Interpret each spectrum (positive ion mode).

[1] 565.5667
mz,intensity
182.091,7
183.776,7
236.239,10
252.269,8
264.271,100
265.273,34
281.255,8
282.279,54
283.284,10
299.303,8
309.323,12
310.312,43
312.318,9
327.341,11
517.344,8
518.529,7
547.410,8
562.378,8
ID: Best ion formula, uncertain: C36H73N2O2+. Retention 11.0 min.

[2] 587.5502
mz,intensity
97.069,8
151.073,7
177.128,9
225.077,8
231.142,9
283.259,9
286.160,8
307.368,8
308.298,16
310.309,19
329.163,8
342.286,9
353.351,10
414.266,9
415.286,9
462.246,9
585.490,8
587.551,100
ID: Ion formula C36H72N2NaO2+; adduct and structure open. This ion alone may not settle the call. Retention 10.4 min.

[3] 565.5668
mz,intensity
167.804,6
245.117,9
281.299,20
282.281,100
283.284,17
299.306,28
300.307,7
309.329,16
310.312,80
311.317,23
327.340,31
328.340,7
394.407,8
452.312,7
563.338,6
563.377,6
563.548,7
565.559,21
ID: Likely N-[2-(hexadecanoylamino)ethyl]octadecanamide, CCCCCCCCCCCCCCCCCC(=O)NCCNC(=O)CCCCCCCCCCCCCCC or a close isomer (C36H72N2O2, [M+H]+). Retention 10.3 min.
Chance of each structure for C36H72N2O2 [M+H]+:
  N-[2-(hexadecanoylamino)ethyl]octadecanamide, CCCCCCCCCCCCCCCCCC(=O)NCCNC(=O)CCCCCCCCCCCCCCC (70%)
  something else (30%)
Fragment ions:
  282.281: C18H36NO+
  299.306: C18H39N2O+
  309.329: C20H41N2+
  310.312: C20H40NO+
  394.407: C26H52NO+

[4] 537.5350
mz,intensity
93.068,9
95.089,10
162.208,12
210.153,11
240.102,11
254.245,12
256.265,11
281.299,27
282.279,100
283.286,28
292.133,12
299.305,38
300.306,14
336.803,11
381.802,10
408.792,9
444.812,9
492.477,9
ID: Best ion formula, uncertain: C34H69N2O2+. Retention 11.0 min.
Chance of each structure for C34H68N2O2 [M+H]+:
  N-[2-(hexadecanoylamino)ethyl]hexadecanamide, CCCCCCCCCCCCCCCC(=O)NCCNC(=O)CCCCCCCCCCCCCCC (20%)
  2-hexyl-N-[2-(2-hexyldecanoylamino)ethyl]decanamide, CCCCCCCCC(CCCCCC)C(=O)NCCNC(=O)C(CCCCCC)CCCCCCCC (4%)
  something else (76%)
Fragment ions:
  256.265: C16H34NO+
  282.279: C18H36NO+
  299.305: C18H39N2O+
  492.477: C32H62NO2+

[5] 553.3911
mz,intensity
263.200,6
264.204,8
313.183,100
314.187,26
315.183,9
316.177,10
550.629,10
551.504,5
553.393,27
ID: Best ion formula, uncertain: C33H54NaO5+. A better scan would help confirm this. Some main peaks are unassigned, so the spectrum may be mixed. Retention 10.9 min.

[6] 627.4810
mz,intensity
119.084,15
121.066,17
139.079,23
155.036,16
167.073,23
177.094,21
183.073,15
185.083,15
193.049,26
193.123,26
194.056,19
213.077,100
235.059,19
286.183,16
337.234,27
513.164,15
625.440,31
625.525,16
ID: Best ion formula, uncertain: C36H67O8+. This ion alone may not settle the call. Retention 11.1 min.

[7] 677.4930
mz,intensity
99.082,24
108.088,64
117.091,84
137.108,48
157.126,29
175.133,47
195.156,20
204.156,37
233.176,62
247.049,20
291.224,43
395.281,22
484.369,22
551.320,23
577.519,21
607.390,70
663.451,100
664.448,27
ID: Small ions: 137.108 C8H13N2+, 99.082 C6H11O+. Retention 9.1 min.

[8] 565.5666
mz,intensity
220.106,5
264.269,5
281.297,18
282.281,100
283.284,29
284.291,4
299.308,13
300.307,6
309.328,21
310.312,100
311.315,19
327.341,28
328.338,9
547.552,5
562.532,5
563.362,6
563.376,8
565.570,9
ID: Likely N-[2-(hexadecanoylamino)ethyl]octadecanamide, CCCCCCCCCCCCCCCCCC(=O)NCCNC(=O)CCCCCCCCCCCCCCC or a close isomer (C36H72N2O2, [M+H]+). Class: Fatty Acyls. A better scan would help confirm this. Retention 10.6 min.
Chance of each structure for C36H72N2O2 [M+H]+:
  N-[2-(hexadecanoylamino)ethyl]octadecanamide, CCCCCCCCCCCCCCCCCC(=O)NCCNC(=O)CCCCCCCCCCCCCCC (74%)
  something else (26%)
Fragment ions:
  264.269: C18H34N+
  281.297: C18H37N2+
  282.281: C18H36NO+
  299.308: C18H39N2O+
  309.328: C20H41N2+
  310.312: C20H40NO+
  565.570: precursor

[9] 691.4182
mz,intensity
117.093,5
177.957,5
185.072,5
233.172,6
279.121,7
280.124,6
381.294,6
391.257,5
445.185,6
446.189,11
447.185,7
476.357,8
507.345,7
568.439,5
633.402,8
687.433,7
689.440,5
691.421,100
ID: Ion formula C40H60NaO8+; adduct and structure open. This ion alone may not settle the call. Retention 9.3 min.

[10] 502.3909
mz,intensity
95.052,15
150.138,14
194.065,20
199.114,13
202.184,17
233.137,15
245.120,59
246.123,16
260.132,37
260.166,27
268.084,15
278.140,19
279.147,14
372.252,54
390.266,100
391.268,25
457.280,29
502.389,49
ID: Best ion formula, uncertain: C31H52NO4+. Retention 10.5 min.

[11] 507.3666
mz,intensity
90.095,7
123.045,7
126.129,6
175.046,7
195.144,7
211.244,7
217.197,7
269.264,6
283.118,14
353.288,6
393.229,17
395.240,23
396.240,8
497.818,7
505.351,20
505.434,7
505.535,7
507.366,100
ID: Small ions: 123.045 C7H7O2+. Retention 10.3 min.

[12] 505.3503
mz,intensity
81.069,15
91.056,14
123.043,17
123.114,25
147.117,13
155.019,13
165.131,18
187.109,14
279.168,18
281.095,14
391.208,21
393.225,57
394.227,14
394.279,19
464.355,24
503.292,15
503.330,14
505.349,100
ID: Small ions: 147.117 C11H15+. Retention 9.5 min.

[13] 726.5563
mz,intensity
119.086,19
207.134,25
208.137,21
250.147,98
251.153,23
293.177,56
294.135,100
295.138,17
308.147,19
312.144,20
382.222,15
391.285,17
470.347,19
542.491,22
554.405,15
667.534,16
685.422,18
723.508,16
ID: Small ions: 119.086 C9H11+. Retention 11.2 min.

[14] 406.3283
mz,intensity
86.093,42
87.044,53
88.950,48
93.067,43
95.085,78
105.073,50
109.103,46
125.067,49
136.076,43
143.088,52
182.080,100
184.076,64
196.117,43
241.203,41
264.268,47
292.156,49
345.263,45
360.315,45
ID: Small ions: 95.085 C7H11+, 87.044 C4H7O2+. Retention 9.1 min.

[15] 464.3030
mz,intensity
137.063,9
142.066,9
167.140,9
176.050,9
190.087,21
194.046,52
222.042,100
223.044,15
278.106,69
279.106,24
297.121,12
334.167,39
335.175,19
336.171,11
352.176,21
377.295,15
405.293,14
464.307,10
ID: Small ions: 142.066 C10H8N+. Formula candidates: C23H46NO6S+ (80% of fragment height). Retention 9.7 min.

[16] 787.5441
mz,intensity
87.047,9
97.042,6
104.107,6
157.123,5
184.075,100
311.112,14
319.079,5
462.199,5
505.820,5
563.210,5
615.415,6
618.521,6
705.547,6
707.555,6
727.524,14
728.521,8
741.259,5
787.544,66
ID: Mass differences fit C2H4O2 to 727.524. Small ions: 104.107 C5H14NO+. Retention 10.2 min.

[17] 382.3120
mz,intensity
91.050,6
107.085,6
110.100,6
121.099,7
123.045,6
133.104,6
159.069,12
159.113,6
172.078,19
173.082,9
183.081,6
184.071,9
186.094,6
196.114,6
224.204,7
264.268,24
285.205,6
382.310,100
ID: Small ions: 123.045 C7H7O2+. Retention 8.8 min.

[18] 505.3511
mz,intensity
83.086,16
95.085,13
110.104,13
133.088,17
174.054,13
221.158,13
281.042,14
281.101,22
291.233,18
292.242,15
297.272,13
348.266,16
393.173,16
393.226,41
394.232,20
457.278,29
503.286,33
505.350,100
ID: Best ion formula, uncertain: C30H49O6+. A better scan would help confirm this. Some main peaks are unassigned, so the spectrum may be mixed. Retention 10.2 min.

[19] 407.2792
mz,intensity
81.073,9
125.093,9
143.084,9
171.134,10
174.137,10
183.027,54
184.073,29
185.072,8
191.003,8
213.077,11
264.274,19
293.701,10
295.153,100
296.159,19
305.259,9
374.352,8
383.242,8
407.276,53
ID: Best ion formula, uncertain: C24H39O5+. Class: Benzene and substituted derivatives. Retention 9.2 min.
Chance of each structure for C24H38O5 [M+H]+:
  bis(2-ethylhexyl) 4-hydroxybenzene-1,2-dicarboxylate, CCCCC(CC)COC(=O)c1ccc(O)cc1C(=O)OCC(CC)CCCC (38%)
  bis(2-ethylhexyl) 5-hydroxybenzene-1,3-dicarboxylate, CCCCC(CC)COC(=O)c1cc(O)cc(C(=O)OCC(CC)CCCC)c1 (3%)
  something else (59%)
Fragment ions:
  213.077: C10H13O5+
  295.153: C16H23O5+
  407.276: precursor

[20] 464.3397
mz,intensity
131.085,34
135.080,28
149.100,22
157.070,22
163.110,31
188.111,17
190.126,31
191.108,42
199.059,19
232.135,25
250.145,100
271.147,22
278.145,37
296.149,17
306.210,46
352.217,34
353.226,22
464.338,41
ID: Small ions: 131.085 C10H11+. Retention 9.0 min.

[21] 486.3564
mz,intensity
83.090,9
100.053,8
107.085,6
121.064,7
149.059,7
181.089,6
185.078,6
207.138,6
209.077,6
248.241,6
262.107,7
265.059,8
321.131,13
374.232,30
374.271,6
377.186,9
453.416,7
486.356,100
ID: No confident match or formula. Retention 9.9 min.

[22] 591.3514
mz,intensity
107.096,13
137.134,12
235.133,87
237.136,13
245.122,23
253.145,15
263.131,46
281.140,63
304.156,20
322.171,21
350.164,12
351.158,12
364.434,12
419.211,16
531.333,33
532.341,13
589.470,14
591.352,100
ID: Mass differences fit C2H4O2 to 531.333. Small ions: 137.134 C10H17+. Retention 9.0 min.

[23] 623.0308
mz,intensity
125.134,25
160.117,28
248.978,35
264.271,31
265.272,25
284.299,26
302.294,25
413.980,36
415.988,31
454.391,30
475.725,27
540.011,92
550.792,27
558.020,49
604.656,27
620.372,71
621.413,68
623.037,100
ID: Small ions: 125.134 C9H17+. Retention 10.7 min.

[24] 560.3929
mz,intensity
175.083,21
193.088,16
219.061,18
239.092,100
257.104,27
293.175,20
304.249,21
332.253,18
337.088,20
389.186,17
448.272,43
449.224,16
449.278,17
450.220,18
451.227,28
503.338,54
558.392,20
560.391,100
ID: Formula candidates: C33H54NO6+ (65% of fragment height). Retention 9.2 min.

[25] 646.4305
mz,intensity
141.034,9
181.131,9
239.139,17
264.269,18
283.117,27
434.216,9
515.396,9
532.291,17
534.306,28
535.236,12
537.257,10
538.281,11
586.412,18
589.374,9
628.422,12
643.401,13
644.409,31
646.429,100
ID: Mass differences fit H2O to 628.422, C2H4O2 to 586.412. Formula candidates: C30H65NO11P+ (78% of fragment height); C35H61NNaO8+ (78% of fragment height). The first would be C30H64NO11P as [M+H]+. Under C30H65NO11P+: fragments: 628.422 C30H63NO10P+, 589.374 C27H58O11P+, 534.306 C22H49NO11P+, 532.291 C22H47NO11P+, 515.396 C29H55O7+, 434.216 C16H37NO10P+, 283.117 C14H19O6+, 264.269 C18H34N+, 239.139 C10H24O4P+. Retention 9.1 min.

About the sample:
Organism listed for the study: Homo sapiens
MS platform: maXis
Study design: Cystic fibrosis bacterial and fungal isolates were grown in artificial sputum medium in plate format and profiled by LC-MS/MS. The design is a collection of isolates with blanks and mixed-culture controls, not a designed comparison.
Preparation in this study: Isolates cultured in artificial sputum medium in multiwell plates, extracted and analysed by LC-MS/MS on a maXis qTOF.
Medium: artificial sputum medium
Material: culture
Study: CF Strains ASM Media
Repository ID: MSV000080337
